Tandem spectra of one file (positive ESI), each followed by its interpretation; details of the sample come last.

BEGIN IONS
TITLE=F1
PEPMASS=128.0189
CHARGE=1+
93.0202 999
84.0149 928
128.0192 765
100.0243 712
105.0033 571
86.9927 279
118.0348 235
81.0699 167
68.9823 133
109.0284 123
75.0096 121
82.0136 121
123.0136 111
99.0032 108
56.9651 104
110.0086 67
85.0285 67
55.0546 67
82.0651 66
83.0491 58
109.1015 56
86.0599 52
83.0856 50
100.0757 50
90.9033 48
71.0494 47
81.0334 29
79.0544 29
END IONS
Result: Precursor loses CO to 100.0243, CH2O2 to 82.0136. Eluted at 59 s.

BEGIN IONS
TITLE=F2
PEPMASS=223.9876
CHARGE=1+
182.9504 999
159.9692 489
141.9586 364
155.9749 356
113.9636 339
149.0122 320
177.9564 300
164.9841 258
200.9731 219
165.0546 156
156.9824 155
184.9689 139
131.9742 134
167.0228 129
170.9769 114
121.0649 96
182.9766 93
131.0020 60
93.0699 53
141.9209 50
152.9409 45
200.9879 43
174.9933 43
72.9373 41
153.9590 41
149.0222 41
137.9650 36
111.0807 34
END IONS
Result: Likely inorganic or metal-containing ion. Confidence 0.80. Eluted at 61 s.

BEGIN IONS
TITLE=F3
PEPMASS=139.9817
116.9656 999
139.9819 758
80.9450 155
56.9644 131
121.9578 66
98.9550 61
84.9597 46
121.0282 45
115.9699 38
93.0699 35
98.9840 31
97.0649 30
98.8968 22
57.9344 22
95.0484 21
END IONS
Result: Likely inorganic or metal-containing ion. Confidence 0.80. Eluted at 64 s.

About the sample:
Instrument: Q Exactive
Sample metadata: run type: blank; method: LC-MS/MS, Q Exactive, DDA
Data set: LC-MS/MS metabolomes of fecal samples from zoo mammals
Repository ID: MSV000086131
